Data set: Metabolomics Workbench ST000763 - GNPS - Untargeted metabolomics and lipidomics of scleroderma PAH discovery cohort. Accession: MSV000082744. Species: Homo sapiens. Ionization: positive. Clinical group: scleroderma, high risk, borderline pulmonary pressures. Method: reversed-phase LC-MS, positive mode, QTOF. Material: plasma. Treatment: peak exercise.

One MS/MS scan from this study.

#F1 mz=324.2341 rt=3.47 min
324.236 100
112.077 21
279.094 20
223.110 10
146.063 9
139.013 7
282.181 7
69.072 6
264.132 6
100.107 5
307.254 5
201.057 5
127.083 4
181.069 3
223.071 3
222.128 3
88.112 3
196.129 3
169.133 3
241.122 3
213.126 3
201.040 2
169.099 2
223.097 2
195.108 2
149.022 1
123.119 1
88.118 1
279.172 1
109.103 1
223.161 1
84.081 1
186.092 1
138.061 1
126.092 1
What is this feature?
Small ions: 88.112 C5H14N+.
